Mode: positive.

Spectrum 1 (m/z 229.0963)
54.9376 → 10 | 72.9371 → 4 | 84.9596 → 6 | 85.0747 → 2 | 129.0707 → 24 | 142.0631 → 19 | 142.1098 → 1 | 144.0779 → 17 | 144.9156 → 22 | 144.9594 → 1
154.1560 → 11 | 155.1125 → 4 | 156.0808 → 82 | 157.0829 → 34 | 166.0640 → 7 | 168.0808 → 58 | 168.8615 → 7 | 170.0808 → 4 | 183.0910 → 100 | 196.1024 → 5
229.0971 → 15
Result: Best ion formula, uncertain: C13H13N2O2+. The call may need more than this one scan. Estimated probability 0.74.
Assigned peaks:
229.0971 = C13H13N2O2+ precursor
183.0910 = C12H11N2+ loss of CH2O2
168.0808 = C12H10N+ loss of CH3NO2
166.0640 = C12H8N+ loss of CH5NO2
156.0808 = C11H10N+ loss of C2H3NO2
Candidates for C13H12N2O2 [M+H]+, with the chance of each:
18% CC1=NC(C(=O)O)Cc2c1[nH]c1ccccc21
13% 1,2,3,4-tetrahydroazepino[4,5-b]indole-2-carboxylic acid, O=C(O)C1CC2=c3ccccc3=NC2=CCN1
3% 1,2,5,6-tetrahydroazepino[4,5-b]indole-5-carboxylic acid, O=C(O)C1C=NCCc2c1[nH]c1ccccc21
66% none of these

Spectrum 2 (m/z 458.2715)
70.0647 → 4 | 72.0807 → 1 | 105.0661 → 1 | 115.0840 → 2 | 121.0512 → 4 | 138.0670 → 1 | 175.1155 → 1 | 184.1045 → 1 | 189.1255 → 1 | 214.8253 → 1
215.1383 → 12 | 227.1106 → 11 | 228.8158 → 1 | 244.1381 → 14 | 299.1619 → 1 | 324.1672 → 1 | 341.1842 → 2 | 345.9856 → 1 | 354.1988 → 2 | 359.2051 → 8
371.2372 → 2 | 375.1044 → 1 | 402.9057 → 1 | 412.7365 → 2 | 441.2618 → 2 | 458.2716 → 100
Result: C19H36N7O6+; most likely C19H35N7O6 as [M+H]+. No structure assigned. Class: Polypeptides. Estimated probability 0.92.
Assigned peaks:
458.2716 = C19H36N7O6+ precursor
354.1988 = C15H26N6O4+•
215.1383 = C10H19N2O3+
121.0512 = C5H5N4+
105.0661 = C3H9N2O2+
72.0807 = C4H10N+
70.0647 = C4H8N+
Candidates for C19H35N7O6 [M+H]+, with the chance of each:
20% CC(C)C(NC(=O)C1CCCN1C(=O)C(CCCNC(=N)N)NC(=O)C(N)CO)C(=O)O (in silico)
80% none of these

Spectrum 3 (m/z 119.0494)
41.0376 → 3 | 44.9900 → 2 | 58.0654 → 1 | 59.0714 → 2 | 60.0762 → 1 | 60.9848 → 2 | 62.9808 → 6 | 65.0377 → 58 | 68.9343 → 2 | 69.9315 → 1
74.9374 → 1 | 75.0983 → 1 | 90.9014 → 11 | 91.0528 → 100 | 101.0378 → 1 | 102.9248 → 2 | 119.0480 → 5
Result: Best ion formula, uncertain: C8H7O+. The call may need more than this one scan.

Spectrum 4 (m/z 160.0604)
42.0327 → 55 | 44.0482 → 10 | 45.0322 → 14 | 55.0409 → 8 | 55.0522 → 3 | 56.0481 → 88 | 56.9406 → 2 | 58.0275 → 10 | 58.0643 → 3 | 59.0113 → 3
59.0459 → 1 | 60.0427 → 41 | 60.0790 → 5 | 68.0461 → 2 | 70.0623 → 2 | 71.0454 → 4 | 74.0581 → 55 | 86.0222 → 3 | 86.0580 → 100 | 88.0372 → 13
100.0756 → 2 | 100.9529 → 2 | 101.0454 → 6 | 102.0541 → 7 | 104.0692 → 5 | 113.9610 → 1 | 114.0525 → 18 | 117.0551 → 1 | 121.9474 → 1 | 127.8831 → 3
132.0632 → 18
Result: Best ion formula, uncertain: C6H10NO4+. The call may need more than this one scan.

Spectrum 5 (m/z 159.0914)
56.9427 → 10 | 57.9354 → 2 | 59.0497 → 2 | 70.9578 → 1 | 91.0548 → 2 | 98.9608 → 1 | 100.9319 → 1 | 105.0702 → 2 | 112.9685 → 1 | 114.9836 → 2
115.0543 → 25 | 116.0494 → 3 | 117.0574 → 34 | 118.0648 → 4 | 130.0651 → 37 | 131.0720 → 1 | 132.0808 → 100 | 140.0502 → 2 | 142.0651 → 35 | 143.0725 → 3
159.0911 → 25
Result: C10H11N2+; most likely C10H10N2 as [M+H]+. No structure assigned. Estimated probability 0.80.
Assigned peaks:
159.0911 = C10H11N2+ precursor
142.0651 = C10H8N+ loss of NH3
132.0808 = C9H10N+ loss of HCN
130.0651 = C9H8N+ loss of CH3N
117.0574 = C8H7N+•
115.0543 = C9H7+ loss of CH4N2
Candidates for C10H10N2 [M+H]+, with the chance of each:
15% 1,2,3,4-tetrahydropyrrolo[2,3-b]indole, c1ccc2c3c([nH]c2c1)NCC3
85% none of these

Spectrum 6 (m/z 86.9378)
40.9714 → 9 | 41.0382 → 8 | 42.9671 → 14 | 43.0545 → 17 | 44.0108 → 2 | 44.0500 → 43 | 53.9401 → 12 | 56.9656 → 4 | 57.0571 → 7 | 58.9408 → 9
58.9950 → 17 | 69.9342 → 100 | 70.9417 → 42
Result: Unassigned.

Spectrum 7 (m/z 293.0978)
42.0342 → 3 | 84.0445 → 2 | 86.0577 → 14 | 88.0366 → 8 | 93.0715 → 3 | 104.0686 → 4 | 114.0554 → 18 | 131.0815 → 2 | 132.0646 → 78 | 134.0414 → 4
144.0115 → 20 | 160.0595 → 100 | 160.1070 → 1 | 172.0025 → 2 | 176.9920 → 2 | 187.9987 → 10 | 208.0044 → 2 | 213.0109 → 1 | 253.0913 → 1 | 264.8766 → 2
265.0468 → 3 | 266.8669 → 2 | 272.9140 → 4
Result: Best ion formula, uncertain: C10H17N2O8+. The call may need more than this one scan. Estimated probability 0.65.
Assigned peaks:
160.0595 = C6H10NO4+ loss of C4H7NO4
132.0646 = C5H10NO3+ loss of C5H7NO5
114.0554 = C5H8NO2+ loss of C5H9NO6
Candidates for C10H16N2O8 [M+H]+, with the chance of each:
48% EDTA, O=C(O)CN(CCN(CC(=O)O)CC(=O)O)CC(=O)O
52% none of these

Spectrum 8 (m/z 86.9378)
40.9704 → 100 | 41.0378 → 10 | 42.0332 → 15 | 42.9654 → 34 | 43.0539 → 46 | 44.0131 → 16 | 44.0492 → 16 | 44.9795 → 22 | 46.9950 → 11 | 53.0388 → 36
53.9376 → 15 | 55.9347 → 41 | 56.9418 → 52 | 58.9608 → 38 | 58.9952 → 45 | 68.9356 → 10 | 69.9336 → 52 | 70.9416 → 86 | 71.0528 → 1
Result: Likely inorganic or metal-containing ion. Estimated probability 0.65.

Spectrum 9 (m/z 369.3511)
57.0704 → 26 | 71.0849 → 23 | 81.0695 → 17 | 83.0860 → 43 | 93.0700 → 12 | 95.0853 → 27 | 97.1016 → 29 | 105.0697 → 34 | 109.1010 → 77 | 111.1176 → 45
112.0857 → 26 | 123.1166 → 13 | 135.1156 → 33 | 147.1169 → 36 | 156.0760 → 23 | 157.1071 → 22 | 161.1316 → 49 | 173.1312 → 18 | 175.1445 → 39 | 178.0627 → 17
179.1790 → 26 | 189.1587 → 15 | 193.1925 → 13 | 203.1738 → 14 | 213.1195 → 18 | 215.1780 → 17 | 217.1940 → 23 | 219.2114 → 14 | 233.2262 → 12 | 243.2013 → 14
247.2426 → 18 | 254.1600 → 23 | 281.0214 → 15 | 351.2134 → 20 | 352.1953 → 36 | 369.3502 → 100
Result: [M+H-H2O]+ of C27H46O; a weak lead is Cholesterol, CC(C)CCCC(C)C1CCC2C3CC=C4CC(O)CCC4(C)C3CCC12C or something close to it. Estimated probability 0.58.
Assigned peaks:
369.3502 = C27H45+ precursor
247.2426 = C18H31+ loss of C9H14
233.2262 = C17H29+ loss of C10H16
219.2114 = C16H27+ loss of C11H18
217.1940 = C16H25+ loss of C11H20
215.1780 = C16H23+ loss of C11H22
179.1790 = C13H23+ loss of C14H22
173.1312 = C13H17+ loss of C14H28
161.1316 = C12H17+
147.1169 = C11H15+
135.1156 = C10H15+
123.1166 = C9H15+
111.1176 = C8H15+
109.1010 = C8H13+
105.0697 = C8H9+
97.1016 = C7H13+
95.0853 = C7H11+
93.0700 = C7H9+
83.0860 = C6H11+
81.0695 = C6H9+
71.0849 = C5H11+
57.0704 = C4H9+
Candidates, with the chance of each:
11% Cholesterol, CC(C)CCCC(C)C1CCC2C3CC=C4CC(O)CCC4(C)C3CCC12C as [M+H-H2O]+
11% CC(C)=CCCC(C)C1CCC2C3CC=C4CCCCC4(C)C3CCC12C as [M+H]+
4% 9,10-seco-5,7,10(19)-cholestatriene, C=C1CCCCC1=CC=C1CCCC2(C)C1CCC2C(C)CCCC(C)C as [M+H]+
74% none of these

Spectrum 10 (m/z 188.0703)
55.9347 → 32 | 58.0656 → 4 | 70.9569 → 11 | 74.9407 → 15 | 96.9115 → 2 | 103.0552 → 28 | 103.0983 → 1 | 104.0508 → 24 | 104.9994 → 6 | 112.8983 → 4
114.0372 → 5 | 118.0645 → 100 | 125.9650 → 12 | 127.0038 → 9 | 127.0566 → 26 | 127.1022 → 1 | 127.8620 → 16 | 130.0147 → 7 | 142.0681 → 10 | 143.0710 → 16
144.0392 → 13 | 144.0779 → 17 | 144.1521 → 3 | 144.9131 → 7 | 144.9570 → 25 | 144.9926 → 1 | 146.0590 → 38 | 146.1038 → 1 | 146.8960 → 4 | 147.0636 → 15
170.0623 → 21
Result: Ion formula C11H10NO2+; adduct and structure open.

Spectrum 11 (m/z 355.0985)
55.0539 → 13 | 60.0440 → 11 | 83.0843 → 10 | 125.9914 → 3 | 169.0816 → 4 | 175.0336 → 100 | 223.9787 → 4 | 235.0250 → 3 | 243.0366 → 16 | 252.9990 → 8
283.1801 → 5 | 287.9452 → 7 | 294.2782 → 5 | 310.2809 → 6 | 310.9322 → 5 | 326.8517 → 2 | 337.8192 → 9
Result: Mass differences fit C6H12O6 to 175.0336. By mass alone: 60.0440 C2H6NO+, 55.0539 C4H7+.

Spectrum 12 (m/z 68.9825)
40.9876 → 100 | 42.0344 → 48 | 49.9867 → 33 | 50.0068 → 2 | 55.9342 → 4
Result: Likely inorganic or metal-containing ion. Estimated probability 0.80.

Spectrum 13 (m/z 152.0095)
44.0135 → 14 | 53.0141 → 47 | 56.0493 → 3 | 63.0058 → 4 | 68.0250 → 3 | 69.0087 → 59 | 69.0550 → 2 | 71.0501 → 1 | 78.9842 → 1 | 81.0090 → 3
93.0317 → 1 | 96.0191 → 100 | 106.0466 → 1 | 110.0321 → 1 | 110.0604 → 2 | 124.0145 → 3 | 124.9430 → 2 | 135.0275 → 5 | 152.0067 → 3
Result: C5H2N3O3+; most likely C5HN3O3 as [M+H]+. No structure assigned. Estimated probability 0.74.
Assigned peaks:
96.0191 = C3H2N3O+ loss of C2O2
69.0087 = C2HN2O+ loss of C3HNO2
53.0141 = C2HN2+ loss of C3HNO3

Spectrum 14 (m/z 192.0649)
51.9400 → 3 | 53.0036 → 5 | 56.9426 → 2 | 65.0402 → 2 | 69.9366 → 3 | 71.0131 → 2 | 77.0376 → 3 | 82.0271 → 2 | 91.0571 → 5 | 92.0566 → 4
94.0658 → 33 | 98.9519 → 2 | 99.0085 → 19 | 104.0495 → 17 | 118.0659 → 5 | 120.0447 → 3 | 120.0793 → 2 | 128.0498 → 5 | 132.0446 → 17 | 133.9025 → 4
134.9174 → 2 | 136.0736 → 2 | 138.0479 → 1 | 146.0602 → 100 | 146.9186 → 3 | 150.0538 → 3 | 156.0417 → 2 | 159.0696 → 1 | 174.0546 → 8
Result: Best ion formula, uncertain: C10H10NO3+. Another ion of the same compound would help confirm this. Estimated probability 0.73.
Assigned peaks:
174.0546 = C10H8NO2+ loss of H2O
146.0602 = C9H8NO+ loss of CH2O2
132.0446 = C8H6NO+ loss of C2H4O2
128.0498 = C9H6N+ loss of CH2O2 + H2O
104.0495 = C7H6N+ loss of C3H4O3
94.0658 = C6H8N+ loss of C4H2O3

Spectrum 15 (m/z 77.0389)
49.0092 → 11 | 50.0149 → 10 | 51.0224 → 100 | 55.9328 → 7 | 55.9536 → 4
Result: Best ion formula, uncertain: C6H5+. Estimated probability 0.78.
Assigned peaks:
51.0224 = C4H3+ loss of C2H2
50.0149 = C4H2+•

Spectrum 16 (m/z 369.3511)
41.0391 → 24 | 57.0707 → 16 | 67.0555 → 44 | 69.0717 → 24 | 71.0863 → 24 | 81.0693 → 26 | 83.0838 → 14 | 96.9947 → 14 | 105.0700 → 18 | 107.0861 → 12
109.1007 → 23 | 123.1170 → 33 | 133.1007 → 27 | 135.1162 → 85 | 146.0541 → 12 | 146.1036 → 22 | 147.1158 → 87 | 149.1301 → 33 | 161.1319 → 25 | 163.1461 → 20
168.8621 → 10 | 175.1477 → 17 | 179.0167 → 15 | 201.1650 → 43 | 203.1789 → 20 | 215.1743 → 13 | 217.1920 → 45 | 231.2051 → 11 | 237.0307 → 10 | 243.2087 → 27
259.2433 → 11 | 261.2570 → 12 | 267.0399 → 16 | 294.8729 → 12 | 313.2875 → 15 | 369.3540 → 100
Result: Mass differences fit C4H8 to 313.2875. By mass alone: 161.1319 C12H17+, 147.1158 C11H15+, 135.1162 C10H15+, 133.1007 C10H13+, 123.1170 C9H15+, 109.1007 C8H13+, 107.0861 C8H11+, 105.0700 C8H9+, 81.0693 C6H9+, 41.0391 C3H5+.

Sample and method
Organism or sample type: Homo sapiens
MS platform: 6545 Q-TOF LC/MS
Dataset: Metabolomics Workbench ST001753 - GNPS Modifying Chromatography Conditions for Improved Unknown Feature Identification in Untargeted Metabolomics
Tags: GNPS
